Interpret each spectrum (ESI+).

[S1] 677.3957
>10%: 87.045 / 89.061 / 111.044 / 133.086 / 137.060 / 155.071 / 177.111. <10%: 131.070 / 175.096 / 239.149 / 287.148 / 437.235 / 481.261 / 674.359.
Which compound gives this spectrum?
Low-mass fragments fit 155.071 C8H11O3+, 133.086 C6H13O3+, 131.070 C6H11O3+, 111.044 C6H7O2+. No formula scored well. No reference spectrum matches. It comes off at 240 s.

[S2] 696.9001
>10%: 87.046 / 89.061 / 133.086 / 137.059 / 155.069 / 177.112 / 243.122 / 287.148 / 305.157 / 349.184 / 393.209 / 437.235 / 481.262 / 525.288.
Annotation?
Low-mass fragments fit 133.086 C6H13O3+. No formula scored well. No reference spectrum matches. It comes off at 240 s.

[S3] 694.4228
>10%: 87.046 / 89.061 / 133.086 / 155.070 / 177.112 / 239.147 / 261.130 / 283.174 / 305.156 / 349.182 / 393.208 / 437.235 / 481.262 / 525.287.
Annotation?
Low-mass fragments fit 155.070 C8H11O3+, 133.086 C6H13O3+. No formula scored well. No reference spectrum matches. It comes off at 241 s.

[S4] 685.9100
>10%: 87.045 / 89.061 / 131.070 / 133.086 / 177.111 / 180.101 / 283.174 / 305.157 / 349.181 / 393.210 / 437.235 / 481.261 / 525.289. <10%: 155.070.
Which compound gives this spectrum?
Low-mass fragments fit 155.070 C8H11O3+, 133.086 C6H13O3+, 131.070 C6H11O3+. No formula scored well. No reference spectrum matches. It comes off at 241 s.

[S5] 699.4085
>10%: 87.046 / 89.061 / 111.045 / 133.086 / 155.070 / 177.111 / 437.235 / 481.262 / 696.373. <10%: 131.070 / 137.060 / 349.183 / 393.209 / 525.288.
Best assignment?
Low-mass fragments fit 155.070 C8H11O3+, 133.086 C6H13O3+, 131.070 C6H11O3+. No formula scored well. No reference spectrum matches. It comes off at 242 s.

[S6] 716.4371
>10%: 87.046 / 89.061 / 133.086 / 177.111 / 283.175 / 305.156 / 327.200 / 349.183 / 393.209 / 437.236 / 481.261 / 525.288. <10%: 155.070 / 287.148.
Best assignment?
Low-mass fragments fit 133.086 C6H13O3+. No formula scored well. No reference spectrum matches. It comes off at 242 s.

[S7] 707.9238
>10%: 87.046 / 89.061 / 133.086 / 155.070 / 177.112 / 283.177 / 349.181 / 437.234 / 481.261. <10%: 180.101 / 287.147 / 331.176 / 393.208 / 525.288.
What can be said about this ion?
Low-mass fragments fit 133.086 C6H13O3+. No formula scored well. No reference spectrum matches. It comes off at 243 s.

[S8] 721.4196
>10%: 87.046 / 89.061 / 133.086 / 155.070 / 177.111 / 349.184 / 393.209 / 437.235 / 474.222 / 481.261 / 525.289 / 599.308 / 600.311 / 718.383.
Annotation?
Low-mass fragments fit 155.070 C8H11O3+, 133.086 C6H13O3+. No formula scored well. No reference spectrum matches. It comes off at 243 s.

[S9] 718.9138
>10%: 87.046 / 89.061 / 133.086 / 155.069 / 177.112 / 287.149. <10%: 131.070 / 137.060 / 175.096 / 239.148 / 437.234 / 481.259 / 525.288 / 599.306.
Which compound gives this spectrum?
Low-mass fragments fit 133.086 C6H13O3+, 131.070 C6H11O3+. No formula scored well. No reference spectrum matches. It comes off at 244 s.

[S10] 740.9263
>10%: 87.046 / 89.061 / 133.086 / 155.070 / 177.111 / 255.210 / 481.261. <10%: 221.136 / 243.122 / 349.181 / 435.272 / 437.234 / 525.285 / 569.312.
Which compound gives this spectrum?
Low-mass fragments fit 155.070 C8H11O3+, 133.086 C6H13O3+. No formula scored well. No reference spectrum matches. It comes off at 245 s.

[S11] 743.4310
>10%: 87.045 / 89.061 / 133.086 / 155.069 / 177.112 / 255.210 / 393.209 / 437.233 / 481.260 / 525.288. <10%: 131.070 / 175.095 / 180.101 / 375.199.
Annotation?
Low-mass fragments fit 133.086 C6H13O3+, 131.070 C6H11O3+. No formula scored well. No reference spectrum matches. It comes off at 246 s.

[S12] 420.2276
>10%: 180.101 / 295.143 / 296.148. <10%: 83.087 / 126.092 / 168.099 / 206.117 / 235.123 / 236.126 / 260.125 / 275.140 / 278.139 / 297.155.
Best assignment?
Ion formula probably C25H30N3O3+. It comes off at 246 s.
Peak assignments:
295.143 = C18H19N2O2+
235.123 = C16H15N2+
206.117 = C12H16NO2+

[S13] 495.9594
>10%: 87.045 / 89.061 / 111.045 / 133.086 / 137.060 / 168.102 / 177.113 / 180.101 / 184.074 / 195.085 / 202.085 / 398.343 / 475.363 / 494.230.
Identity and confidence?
Low-mass fragments fit 133.086 C6H13O3+. No formula scored well. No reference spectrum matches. It comes off at 247 s.

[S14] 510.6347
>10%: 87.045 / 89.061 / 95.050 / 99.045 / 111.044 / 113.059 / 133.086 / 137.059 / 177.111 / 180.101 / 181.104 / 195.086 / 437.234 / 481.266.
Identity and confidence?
Low-mass fragments fit 133.086 C6H13O3+, 113.059 C6H9O2+, 111.044 C6H7O2+. No formula scored well. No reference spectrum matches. It comes off at 247 s.

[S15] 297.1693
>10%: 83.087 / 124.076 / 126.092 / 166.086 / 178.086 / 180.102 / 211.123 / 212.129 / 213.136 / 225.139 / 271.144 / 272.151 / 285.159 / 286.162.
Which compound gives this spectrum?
Low-mass fragments fit 124.076 C7H10NO+. No formula scored well. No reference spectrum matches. It comes off at 249 s.

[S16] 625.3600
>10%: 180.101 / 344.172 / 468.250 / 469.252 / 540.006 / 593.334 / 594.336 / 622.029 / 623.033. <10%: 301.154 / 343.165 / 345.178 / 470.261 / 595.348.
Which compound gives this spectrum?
Ion C34H49N4O7+, likely [M+H]+ of C34H48N4O7; structure open. It comes off at 249 s.

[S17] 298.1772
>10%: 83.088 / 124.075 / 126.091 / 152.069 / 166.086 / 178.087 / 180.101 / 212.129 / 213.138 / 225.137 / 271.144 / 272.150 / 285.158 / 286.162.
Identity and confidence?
Low-mass fragments fit 126.091 C7H12NO+. No formula scored well. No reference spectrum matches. It comes off at 251 s.

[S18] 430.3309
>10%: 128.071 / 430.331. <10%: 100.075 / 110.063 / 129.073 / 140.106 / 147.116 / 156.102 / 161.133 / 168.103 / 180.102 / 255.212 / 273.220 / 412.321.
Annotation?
Ion C27H44NO3+, likely [M+H]+ of C27H43NO3; structure open. It comes off at 253 s.
Peak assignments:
430.331 = C27H44NO3+ (precursor)
412.321 = C27H42NO2+
273.220 = C19H29O+
161.133 = C12H17+
156.102 = C8H14NO2+
147.116 = C11H15+
140.106 = C8H14NO+
128.071 = C6H10NO2+
100.075 = C5H10NO+

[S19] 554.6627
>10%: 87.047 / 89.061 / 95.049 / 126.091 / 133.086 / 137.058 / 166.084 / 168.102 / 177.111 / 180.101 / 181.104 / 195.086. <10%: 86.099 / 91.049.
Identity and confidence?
Low-mass fragments fit 133.086 C6H13O3+, 126.091 C7H12NO+, 95.049 C6H7O+. No formula scored well. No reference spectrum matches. It comes off at 254 s.

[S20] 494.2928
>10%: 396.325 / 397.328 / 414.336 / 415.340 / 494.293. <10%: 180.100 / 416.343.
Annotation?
Ion C27H44NO5S+, likely [M+H]+ of C27H43NO5S; structure open. It comes off at 255 s.
Peak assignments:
494.293 = C27H44NO5S+ (precursor)
414.336 = C27H44NO2+
396.325 = C27H42NO+

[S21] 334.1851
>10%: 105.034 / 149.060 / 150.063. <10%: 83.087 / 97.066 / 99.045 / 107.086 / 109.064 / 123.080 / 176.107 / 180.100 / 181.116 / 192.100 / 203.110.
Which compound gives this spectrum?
Candidate ion formulas, none certain: C15H28NO7+, score 0.69. Under C15H28NO7+: assigned ions: 176.107 C11H14NO+, 149.060 C9H9O2+, 123.080 C8H11O+, 109.064 C7H9O+, 107.086 C8H11+, 105.034 C7H5O+, 99.045 C5H7O2+, 97.066 C6H9O+. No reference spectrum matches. It comes off at 260 s.

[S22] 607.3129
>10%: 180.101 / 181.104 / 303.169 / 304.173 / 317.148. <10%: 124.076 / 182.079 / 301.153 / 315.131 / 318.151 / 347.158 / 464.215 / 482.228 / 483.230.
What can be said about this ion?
Ion C33H43N4O7+, likely [M+H]+ of C33H42N4O7; structure open. Class: Tetrapyrroles and derivatives. It comes off at 263 s.
Peak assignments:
482.228 = C26H32N3O6+
317.148 = C14H23NO7+•
303.169 = C17H23N2O3+
301.153 = C17H21N2O3+
124.076 = C7H10NO+

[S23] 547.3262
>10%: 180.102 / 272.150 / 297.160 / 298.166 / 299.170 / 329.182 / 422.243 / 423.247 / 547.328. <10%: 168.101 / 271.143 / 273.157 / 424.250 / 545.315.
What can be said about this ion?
Ion formula probably C32H43N4O4+. Class: Tetrapyrroles and derivatives. A better scan would help confirm this. It comes off at 264 s.
Peak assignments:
547.328 = C32H43N4O4+ (precursor)
422.243 = C25H32N3O3+
298.166 = C18H22N2O2+•
297.160 = C18H21N2O2+
271.143 = C16H19N2O2+
168.101 = C9H14NO2+

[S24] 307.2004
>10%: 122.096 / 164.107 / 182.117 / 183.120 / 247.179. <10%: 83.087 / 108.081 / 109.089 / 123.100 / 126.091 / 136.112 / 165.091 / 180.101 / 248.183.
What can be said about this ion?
Ion formula probably C17H27N2O3+. It comes off at 264 s.
Peak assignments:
247.179 = C15H23N2O+
182.117 = C10H16NO2+
164.107 = C10H14NO+
136.112 = C9H14N+
126.091 = C7H12NO+
122.096 = C8H12N+

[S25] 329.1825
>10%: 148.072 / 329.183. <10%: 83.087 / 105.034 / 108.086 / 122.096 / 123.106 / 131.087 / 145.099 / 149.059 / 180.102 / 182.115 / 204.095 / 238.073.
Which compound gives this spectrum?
Ion formula probably C17H26N2NaO3+. It comes off at 265 s.
Peak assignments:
329.183 = C17H26N2NaO3+ (precursor)
182.115 = C8H17NNaO2+
149.059 = C9H9O2+
148.072 = C7H11NNaO+
122.096 = C8H12N+
105.034 = C7H5O+

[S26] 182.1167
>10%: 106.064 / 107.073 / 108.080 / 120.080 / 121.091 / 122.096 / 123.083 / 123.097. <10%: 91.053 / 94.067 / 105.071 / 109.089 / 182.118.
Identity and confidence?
Ion C10H16NO2+, likely [M+H]+ of C10H15NO2; structure open. It comes off at 265 s.
Peak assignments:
182.118 = C10H16NO2+ (precursor)
122.096 = C8H12N+
120.080 = C8H10N+
108.080 = C7H10N+
107.073 = C7H9N+•
106.064 = C7H8N+

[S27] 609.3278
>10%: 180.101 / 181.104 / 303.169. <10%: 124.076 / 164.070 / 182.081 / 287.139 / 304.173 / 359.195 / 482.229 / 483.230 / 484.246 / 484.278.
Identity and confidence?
Ion C33H45N4O7+, likely [M+H]+ of C33H44N4O7; structure open. Class: Tetrapyrroles and derivatives. It comes off at 269 s.
Peak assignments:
484.246 = C31H34NO4+
482.229 = C26H32N3O6+
303.169 = C17H23N2O3+
287.139 = C16H19N2O3+
182.081 = C9H12NO3+
124.076 = C7H10NO+
Structure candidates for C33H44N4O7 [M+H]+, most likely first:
CCC1=C(C)C(Cc2[nH]c(Cc3[nH]c(CC4NC(=O)C(C)=C4CCO)c(C)c3CCC(=O)O)c(CCC(=O)O)c2C)NC1=O 0.30
CC=C1C(=O)NC(Cc2[nH]c(Cc3[nH]c(=CC4NC(=O)C(C)C4CC)c(=CO)c3CCC(=O)O)c(CCC(=O)O)c2C)C1C 0.04
CCC1C(=O)NC(Cc2[nH]c(Cc3[nH]c(C=C4NC(=O)C(C)C4CC)c(C)c3CCC(=O)O)c(CCC(=O)O)c2C)C1=CO 0.04
none of these 0.62

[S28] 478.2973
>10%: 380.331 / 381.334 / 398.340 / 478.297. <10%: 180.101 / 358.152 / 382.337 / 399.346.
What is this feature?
Ion formula probably C27H44NO4S+. Class: Steroids and steroid derivatives. It comes off at 269 s.
Peak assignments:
478.297 = C27H44NO4S+ (precursor)
398.340 = C27H44NO+
380.331 = C27H42N+

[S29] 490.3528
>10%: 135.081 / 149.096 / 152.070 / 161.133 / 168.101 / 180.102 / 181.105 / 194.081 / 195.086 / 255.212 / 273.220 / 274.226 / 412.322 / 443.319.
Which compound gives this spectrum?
Low-mass fragments fit 152.070 C8H10NO2+, 149.096 C10H13O+. No formula scored well. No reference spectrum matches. It comes off at 272 s.

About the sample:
Organism or sample type: Homo sapiens
Mass spectrometer: maXis
Preparation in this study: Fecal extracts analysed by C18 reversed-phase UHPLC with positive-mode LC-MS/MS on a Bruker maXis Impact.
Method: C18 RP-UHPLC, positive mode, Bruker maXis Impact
Material: feces
Time: baseline
Treatment: baseline before ketone supplementation
Title: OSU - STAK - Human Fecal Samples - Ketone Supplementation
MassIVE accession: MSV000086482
